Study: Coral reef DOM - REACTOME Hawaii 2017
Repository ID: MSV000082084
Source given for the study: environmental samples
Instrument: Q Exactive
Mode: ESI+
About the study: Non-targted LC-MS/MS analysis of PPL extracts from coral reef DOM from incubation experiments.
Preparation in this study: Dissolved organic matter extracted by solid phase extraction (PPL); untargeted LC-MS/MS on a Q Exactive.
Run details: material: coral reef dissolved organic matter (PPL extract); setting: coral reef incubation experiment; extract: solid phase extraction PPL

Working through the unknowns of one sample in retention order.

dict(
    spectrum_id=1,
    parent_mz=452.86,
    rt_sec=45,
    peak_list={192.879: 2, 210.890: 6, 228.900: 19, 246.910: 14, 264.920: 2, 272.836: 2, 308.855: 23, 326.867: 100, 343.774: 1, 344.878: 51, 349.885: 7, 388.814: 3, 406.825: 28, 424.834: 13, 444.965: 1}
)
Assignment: Reads as inorganic or metal-containing ion. Confidence 0.65.

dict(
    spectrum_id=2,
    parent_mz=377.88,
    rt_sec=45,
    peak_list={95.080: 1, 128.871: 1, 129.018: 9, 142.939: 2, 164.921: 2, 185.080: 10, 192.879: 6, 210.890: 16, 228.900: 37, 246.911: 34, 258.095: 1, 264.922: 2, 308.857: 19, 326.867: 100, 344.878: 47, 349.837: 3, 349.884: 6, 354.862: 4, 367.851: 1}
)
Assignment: Reads as inorganic or metal-containing ion. Confidence 0.65.

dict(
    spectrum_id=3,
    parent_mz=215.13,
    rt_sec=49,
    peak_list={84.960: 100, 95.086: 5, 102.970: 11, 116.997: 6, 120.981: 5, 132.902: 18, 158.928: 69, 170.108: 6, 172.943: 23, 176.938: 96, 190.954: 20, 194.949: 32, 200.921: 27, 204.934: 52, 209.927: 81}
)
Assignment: Reads as inorganic or metal-containing ion. Confidence 0.80.

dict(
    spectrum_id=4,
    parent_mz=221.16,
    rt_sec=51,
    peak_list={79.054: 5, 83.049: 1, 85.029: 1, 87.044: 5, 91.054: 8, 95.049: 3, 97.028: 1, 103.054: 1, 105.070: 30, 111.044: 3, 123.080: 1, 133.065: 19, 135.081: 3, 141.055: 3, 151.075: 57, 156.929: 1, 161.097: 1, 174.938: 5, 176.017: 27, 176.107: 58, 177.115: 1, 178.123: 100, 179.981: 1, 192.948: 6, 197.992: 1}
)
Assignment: No formula scored well. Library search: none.

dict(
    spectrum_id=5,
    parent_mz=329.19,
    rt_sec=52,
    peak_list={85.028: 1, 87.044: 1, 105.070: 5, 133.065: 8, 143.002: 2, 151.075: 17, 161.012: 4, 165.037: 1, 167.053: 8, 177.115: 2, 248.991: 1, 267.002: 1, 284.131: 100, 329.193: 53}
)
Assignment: Fragments with one fitting formula: 151.075 C9H11O2+, 105.070 C8H9+. No formula scored well. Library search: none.

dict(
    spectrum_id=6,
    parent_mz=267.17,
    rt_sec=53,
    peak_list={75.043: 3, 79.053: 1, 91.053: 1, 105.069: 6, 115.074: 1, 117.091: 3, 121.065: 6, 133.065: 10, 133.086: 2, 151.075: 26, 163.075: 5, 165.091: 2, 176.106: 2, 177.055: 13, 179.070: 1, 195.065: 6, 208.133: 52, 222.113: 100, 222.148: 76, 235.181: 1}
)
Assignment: Fragments with one fitting formula: 151.075 C9H11O2+, 121.065 C8H9O+. No formula scored well. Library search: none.

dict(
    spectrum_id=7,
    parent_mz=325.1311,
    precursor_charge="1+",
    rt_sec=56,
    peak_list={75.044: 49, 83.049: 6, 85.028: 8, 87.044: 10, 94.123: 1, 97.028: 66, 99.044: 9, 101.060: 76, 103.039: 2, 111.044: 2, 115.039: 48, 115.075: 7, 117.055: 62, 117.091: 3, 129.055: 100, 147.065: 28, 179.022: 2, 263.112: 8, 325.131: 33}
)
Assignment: Fragments with one fitting formula: 147.065 C6H11O4+, 129.055 C6H9O3+, 117.055 C5H9O3+, 115.075 C6H11O2+, 115.039 C5H7O3+, 101.060 C5H9O2+, 99.044 C5H7O2+, 97.028 C5H5O2+, 87.044 C4H7O2+, 85.028 C4H5O2+, 83.049 C5H7O+, 75.044 C3H7O2+. No formula scored well. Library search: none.

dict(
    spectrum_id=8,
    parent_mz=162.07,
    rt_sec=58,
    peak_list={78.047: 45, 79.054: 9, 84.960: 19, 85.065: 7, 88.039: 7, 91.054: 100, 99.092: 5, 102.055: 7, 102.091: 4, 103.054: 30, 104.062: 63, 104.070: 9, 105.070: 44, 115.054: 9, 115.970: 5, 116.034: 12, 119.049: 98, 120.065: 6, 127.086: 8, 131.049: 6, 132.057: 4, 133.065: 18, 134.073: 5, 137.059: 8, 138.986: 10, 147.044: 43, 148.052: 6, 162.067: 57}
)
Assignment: Fragments with one fitting formula: 85.065 C5H9O+. No formula scored well. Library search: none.

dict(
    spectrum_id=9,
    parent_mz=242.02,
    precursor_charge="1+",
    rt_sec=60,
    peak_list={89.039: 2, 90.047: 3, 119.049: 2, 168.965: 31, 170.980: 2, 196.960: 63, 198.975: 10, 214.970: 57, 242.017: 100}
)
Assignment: Reads as inorganic or metal-containing ion. Confidence 0.80.

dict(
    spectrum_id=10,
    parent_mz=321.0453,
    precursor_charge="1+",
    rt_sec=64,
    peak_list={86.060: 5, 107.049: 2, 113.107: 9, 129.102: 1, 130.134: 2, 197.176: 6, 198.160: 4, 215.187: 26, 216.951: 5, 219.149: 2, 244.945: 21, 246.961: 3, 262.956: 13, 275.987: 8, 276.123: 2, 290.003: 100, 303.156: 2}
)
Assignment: Fragments with one fitting formula: 113.107 C6H13N2+, 86.060 C4H8NO+. No formula scored well. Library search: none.

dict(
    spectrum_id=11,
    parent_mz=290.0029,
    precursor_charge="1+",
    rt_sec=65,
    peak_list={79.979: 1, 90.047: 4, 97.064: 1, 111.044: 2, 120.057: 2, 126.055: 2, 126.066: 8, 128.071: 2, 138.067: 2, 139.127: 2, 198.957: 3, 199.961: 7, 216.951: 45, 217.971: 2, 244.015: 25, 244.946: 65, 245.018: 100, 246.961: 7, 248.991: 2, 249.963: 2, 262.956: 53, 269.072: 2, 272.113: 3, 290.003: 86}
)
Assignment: No formula scored well. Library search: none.

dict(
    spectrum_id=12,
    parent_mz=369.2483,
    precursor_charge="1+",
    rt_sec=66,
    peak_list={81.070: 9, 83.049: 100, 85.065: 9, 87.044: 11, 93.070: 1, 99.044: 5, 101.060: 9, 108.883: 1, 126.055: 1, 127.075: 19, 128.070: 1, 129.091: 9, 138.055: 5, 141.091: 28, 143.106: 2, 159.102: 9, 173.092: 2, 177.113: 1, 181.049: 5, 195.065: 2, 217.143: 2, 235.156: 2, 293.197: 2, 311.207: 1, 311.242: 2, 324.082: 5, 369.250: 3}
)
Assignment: Fragments with one fitting formula: 159.102 C8H15O3+, 141.091 C8H13O2+, 129.091 C7H13O2+, 127.075 C7H11O2+, 101.060 C5H9O2+, 99.044 C5H7O2+, 87.044 C4H7O2+, 85.065 C5H9O+, 83.049 C5H7O+, 81.070 C6H9+. No formula scored well. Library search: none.

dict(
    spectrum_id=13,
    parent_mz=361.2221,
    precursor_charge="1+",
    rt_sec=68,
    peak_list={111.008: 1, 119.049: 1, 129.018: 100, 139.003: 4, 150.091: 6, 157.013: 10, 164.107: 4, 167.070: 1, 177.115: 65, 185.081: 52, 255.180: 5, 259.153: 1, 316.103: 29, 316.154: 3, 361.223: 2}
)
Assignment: Fragments with one fitting formula: 157.013 C6H5O5+, 150.091 C9H12NO+, 129.018 C5H5O4+. No formula scored well. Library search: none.

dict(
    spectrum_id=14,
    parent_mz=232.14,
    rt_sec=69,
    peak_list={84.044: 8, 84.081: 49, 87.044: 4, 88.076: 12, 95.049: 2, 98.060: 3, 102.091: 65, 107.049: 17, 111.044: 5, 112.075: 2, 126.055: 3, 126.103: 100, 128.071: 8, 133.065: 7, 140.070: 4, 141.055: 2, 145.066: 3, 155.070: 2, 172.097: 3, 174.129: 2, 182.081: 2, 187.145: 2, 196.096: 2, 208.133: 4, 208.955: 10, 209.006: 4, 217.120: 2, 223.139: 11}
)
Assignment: Fragments with one fitting formula: 126.103 C6H12N3+, 107.049 C7H7O+, 102.091 C5H12NO+. No formula scored well. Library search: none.

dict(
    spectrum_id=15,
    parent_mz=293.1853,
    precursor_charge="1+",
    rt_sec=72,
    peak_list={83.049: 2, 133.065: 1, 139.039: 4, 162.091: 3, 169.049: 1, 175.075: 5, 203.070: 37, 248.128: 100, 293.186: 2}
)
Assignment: No formula scored well. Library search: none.
